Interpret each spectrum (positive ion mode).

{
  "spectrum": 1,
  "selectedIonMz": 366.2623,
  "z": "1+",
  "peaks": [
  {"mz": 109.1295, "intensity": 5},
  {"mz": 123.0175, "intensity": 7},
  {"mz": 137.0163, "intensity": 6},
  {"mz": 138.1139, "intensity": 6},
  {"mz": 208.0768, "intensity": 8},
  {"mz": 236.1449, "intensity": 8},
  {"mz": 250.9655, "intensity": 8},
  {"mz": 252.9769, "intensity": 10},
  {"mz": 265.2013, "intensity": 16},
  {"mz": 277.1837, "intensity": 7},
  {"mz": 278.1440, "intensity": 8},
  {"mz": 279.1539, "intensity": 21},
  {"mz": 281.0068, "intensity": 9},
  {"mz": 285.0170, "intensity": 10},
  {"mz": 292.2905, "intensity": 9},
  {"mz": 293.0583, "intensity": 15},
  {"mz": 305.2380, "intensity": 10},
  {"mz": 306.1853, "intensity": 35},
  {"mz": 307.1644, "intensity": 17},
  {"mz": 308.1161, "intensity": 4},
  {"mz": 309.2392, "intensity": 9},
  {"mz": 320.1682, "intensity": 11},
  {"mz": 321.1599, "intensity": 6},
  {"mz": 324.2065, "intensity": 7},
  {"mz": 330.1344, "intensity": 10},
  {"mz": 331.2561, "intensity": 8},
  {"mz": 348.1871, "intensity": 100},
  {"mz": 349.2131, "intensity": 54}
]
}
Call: Best ion formula, uncertain: C21H36NO4+. Much of the strong signal is not assigned to this ion. tR 1898 s.

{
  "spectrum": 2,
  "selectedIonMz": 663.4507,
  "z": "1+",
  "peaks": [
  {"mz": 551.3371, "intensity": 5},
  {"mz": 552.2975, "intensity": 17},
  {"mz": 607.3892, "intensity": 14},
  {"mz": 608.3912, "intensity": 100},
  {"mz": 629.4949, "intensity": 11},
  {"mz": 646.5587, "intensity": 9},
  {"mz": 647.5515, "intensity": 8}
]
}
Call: Ion formula C42H64O4P+; adduct and structure open. A better scan would help confirm this. Much of the strong signal is not assigned to this ion. tR 1915 s.

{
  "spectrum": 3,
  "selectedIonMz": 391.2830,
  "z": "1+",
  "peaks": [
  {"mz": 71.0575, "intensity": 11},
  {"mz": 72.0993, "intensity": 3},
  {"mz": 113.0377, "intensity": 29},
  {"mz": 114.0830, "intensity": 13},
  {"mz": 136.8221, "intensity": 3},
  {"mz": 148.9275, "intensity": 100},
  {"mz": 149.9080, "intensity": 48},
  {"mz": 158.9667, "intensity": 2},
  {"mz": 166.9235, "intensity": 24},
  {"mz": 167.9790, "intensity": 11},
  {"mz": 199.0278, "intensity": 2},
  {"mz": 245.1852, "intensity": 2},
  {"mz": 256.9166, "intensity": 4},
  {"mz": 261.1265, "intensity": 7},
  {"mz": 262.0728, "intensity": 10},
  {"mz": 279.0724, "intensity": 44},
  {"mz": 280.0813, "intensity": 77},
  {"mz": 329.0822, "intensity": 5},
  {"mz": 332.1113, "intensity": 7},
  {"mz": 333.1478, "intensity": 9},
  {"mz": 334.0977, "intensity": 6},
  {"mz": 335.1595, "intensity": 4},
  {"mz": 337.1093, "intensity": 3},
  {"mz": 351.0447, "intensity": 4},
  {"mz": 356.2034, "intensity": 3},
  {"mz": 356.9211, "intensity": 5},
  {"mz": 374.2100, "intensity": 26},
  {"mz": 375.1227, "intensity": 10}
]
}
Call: Best ion formula, uncertain: C24H39O4+. Much of the strong signal is not assigned to this ion. tR 1939 s.

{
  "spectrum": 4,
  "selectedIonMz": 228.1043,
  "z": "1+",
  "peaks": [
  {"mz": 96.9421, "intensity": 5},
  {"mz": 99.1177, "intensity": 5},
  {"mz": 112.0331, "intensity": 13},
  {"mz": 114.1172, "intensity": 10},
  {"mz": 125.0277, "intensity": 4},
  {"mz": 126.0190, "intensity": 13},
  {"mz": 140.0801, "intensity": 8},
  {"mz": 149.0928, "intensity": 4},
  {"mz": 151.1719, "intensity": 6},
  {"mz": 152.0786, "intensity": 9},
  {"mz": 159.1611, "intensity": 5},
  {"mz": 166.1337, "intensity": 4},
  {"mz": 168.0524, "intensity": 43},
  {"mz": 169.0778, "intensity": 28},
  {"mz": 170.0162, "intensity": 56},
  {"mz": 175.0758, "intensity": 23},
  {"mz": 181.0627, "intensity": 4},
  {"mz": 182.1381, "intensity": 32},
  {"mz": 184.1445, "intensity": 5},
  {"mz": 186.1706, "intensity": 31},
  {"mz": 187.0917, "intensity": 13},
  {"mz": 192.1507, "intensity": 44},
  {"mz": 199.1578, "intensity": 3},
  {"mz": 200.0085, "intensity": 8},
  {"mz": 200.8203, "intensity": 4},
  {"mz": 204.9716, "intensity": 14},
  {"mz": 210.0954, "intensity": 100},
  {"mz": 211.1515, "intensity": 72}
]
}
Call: Best ion formula, uncertain: C11H18NO2S+. Much of the strong signal is not assigned to this ion. tR 1940 s.

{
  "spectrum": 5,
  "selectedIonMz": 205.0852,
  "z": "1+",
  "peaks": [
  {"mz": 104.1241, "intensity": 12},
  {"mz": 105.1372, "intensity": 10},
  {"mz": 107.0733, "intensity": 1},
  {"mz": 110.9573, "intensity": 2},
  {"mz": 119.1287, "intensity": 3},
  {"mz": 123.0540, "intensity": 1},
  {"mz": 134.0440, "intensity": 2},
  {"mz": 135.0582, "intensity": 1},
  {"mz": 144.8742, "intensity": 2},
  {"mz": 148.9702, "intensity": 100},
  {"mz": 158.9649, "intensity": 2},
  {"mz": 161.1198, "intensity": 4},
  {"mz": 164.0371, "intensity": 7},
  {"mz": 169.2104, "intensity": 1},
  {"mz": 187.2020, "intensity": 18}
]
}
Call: Best ion formula, uncertain: C12H13O3+. A better scan would help confirm this. Much of the strong signal is not assigned to this ion. tR 1944 s.

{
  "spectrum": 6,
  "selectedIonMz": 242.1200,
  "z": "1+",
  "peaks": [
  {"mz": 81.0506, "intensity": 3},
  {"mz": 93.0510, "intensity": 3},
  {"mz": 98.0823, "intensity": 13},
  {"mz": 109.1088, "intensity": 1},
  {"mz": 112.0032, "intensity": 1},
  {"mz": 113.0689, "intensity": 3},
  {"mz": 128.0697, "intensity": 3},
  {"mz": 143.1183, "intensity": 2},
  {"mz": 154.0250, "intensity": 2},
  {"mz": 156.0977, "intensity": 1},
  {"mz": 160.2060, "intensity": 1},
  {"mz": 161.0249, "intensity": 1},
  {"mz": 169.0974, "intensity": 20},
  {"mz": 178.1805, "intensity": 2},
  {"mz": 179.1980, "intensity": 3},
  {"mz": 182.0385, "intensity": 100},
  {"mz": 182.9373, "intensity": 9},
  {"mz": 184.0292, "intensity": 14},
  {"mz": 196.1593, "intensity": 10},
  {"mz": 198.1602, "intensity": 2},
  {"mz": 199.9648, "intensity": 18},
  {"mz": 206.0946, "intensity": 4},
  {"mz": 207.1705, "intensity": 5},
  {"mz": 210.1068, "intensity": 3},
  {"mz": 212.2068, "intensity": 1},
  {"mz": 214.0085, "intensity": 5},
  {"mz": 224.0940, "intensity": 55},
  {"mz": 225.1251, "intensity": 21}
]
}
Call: Best ion formula, uncertain: C12H20NO2S+. Much of the strong signal is not assigned to this ion. tR 1948 s.

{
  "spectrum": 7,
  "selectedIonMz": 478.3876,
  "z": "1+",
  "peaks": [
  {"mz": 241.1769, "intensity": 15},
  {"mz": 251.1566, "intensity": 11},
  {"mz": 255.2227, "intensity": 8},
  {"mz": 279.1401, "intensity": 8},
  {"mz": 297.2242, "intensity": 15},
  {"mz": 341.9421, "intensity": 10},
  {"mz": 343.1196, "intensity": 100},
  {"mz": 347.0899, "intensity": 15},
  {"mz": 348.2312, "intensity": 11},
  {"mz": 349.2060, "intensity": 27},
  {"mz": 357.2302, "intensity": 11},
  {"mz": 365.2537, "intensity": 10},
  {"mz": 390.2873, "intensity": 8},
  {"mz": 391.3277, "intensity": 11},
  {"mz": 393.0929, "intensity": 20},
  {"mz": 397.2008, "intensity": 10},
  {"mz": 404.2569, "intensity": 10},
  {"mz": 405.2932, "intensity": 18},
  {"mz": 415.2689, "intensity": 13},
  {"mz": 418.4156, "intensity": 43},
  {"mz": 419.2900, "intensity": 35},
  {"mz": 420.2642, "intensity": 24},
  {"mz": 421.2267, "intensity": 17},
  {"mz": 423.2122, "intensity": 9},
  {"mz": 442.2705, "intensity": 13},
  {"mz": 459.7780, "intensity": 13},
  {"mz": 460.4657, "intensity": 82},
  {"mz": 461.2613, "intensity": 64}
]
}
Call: Best ion formula, uncertain: C29H52NO4+. Much of the strong signal is not assigned to this ion. tR 1949 s.

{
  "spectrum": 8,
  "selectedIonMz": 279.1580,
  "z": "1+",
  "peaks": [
  {"mz": 116.0033, "intensity": 1},
  {"mz": 121.9631, "intensity": 1},
  {"mz": 144.0918, "intensity": 1},
  {"mz": 149.0231, "intensity": 100, "label": "C8H5O3+"},
  {"mz": 156.1855, "intensity": 1},
  {"mz": 167.0691, "intensity": 1},
  {"mz": 225.7999, "intensity": 1},
  {"mz": 249.1539, "intensity": 1},
  {"mz": 253.8119, "intensity": 1},
  {"mz": 277.3072, "intensity": 1},
  {"mz": 279.1550, "intensity": 4}
]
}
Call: Ion C16H23O4+, likely [M+H]+ of C16H22O4; structure open. Class: Benzene and substituted derivatives. (p = 0.87). tR 1956 s.
Chance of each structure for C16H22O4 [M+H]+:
- Diisobutyl phthalate, CC(C)COC(=O)c1ccccc1C(=O)OCC(C)C, p=0.30
- Dibutyl phthalate, CCCCOC(=O)c1ccccc1C(=O)OCCCC, p=0.08
- Octyl hydrogen phthalate, CCCCCCCCOC(=O)c1ccccc1C(=O)O, p=0.07
- something else, p=0.55

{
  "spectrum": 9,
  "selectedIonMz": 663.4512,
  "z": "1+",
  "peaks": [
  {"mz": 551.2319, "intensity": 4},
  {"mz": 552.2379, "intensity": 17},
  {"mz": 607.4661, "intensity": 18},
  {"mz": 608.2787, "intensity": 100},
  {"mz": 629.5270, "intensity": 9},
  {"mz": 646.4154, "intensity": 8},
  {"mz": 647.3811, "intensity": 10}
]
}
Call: Ion formula C42H64O4P+; adduct and structure open. A better scan would help confirm this. Much of the strong signal is not assigned to this ion. tR 1968 s.

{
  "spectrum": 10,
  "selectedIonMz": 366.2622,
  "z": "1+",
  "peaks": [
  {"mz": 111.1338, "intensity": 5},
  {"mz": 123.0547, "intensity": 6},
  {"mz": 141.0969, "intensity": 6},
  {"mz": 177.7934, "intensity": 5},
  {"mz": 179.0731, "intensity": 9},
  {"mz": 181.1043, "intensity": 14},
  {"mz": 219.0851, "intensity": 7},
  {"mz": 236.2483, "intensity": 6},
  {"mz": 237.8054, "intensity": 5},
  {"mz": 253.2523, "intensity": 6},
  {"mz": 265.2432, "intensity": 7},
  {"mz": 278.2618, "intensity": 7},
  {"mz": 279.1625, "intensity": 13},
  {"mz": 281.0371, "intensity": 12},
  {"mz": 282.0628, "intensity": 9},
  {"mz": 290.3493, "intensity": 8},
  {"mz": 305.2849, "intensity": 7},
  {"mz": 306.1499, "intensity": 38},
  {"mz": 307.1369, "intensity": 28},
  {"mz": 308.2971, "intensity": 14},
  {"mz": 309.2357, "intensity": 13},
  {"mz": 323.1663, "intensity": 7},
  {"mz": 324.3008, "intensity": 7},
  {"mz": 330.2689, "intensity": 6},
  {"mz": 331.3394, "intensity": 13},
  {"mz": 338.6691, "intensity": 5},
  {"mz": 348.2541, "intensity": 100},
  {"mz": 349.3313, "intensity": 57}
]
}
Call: Best ion formula, uncertain: C21H36NO4+. Much of the strong signal is not assigned to this ion. tR 1977 s.

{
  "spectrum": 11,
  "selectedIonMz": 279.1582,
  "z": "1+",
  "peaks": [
  {"mz": 98.9585, "intensity": 1},
  {"mz": 142.8682, "intensity": 1},
  {"mz": 149.0231, "intensity": 100, "label": "C8H5O3+"},
  {"mz": 154.8633, "intensity": 1},
  {"mz": 223.7862, "intensity": 1},
  {"mz": 244.9448, "intensity": 1},
  {"mz": 261.2179, "intensity": 1},
  {"mz": 279.1568, "intensity": 4, "label": "C16H23O4+ precursor"}
]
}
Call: Ion C16H23O4+, likely [M+H]+ of C16H22O4; structure open. Class: Benzene and substituted derivatives. (p = 0.90). tR 2010 s.
Chance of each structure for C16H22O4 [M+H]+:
- Dibutyl phthalate, CCCCOC(=O)c1ccccc1C(=O)OCCCC, p=0.30
- Diisobutyl phthalate, CC(C)COC(=O)c1ccccc1C(=O)OCC(C)C, p=0.07
- Octyl hydrogen phthalate, CCCCCCCCOC(=O)c1ccccc1C(=O)O, p=0.07
- something else, p=0.56

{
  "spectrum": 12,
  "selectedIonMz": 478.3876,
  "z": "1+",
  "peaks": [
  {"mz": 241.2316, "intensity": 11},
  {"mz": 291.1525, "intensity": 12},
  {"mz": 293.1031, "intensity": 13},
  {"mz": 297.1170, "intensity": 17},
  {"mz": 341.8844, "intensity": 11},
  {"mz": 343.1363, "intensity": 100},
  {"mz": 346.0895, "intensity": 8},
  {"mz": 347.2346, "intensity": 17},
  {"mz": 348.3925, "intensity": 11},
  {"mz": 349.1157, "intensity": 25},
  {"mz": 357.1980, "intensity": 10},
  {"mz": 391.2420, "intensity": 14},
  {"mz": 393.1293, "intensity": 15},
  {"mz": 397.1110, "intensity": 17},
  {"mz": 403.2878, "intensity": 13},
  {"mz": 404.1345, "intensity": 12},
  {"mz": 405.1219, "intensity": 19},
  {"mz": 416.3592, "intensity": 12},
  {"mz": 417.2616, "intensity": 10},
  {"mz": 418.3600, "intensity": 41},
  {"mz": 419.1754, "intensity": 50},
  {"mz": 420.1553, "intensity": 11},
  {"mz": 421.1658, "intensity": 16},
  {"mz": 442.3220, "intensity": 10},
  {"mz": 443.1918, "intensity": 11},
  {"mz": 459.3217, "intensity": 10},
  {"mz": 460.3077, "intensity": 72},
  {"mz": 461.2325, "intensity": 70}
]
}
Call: Best ion formula, uncertain: C29H52NO4+. Much of the strong signal is not assigned to this ion. tR 2016 s.

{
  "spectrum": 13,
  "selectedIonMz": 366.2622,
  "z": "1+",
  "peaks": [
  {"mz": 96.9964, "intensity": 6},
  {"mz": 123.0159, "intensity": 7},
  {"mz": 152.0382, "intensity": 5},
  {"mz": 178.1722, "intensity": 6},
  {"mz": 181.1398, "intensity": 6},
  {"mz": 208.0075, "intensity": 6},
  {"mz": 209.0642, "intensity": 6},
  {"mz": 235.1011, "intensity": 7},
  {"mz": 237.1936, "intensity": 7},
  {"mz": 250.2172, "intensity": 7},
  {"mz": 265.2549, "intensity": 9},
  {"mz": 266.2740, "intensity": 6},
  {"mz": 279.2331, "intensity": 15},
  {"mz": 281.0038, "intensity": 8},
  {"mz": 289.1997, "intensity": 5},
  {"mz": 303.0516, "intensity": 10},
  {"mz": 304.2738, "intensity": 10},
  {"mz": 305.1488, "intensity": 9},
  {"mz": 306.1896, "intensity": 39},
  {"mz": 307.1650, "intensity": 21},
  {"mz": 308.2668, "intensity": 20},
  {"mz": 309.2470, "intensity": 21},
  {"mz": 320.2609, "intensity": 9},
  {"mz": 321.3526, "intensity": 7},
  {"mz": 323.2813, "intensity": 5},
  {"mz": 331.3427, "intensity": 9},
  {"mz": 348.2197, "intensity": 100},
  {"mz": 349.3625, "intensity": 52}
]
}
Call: Best ion formula, uncertain: C21H36NO4+. Much of the strong signal is not assigned to this ion. tR 2020 s.

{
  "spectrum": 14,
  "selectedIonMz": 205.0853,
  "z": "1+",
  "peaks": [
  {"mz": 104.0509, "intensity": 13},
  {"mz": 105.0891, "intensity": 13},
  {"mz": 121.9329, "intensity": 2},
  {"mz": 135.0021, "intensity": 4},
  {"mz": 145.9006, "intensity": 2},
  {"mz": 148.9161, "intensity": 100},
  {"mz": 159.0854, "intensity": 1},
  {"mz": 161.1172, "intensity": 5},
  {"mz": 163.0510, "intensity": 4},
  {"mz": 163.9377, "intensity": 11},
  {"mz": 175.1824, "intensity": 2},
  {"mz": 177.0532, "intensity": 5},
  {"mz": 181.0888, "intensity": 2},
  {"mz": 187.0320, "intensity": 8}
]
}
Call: Best ion formula, uncertain: C12H13O3+. A better scan would help confirm this. Much of the strong signal is not assigned to this ion. tR 2024 s.

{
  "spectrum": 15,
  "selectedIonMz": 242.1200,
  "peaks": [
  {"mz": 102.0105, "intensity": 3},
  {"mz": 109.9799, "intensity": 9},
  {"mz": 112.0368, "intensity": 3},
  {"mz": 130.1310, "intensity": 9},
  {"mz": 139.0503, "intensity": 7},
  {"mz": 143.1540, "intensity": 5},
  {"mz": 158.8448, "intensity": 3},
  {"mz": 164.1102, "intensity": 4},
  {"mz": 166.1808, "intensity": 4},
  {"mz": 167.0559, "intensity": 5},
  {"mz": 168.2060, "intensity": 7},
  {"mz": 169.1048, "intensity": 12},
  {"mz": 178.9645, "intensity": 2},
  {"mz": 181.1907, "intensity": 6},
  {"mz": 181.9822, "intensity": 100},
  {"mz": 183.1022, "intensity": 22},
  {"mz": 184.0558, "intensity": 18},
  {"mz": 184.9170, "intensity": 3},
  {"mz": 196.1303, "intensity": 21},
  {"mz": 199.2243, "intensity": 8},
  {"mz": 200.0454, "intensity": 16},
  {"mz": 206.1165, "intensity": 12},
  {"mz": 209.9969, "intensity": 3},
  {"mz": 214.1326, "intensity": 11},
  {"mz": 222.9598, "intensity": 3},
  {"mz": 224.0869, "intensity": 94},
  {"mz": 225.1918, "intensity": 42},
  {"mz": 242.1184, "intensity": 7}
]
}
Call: Not annotated. tR 2042 s.

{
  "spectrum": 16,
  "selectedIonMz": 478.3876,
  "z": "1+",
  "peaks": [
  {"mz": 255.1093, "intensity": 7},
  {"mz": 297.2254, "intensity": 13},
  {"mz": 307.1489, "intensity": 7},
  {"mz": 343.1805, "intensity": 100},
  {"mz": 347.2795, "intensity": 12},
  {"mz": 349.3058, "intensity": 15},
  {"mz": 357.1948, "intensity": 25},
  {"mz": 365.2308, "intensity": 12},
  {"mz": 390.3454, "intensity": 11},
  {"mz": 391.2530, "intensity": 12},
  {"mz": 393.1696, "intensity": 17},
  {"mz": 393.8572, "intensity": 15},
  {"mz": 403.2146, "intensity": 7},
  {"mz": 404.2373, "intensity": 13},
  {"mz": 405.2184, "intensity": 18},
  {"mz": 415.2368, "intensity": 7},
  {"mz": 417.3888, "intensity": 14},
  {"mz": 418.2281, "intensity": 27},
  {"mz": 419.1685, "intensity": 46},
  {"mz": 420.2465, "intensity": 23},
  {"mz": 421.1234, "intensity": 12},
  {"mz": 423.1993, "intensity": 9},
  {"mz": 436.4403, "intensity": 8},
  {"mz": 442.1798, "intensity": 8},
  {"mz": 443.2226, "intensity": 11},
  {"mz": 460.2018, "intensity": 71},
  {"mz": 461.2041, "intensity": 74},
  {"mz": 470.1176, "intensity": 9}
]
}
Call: Best ion formula, uncertain: C29H52NO4+. Much of the strong signal is not assigned to this ion. tR 2043 s.

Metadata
Species: Homo sapiens
Acquired on: LTQ Velos ETD
Sample metadata: clinical group: undiagnosed disease patient or family member; method: lipidomics LC-MS/MS positive mode; material: cerebrospinal fluid
Data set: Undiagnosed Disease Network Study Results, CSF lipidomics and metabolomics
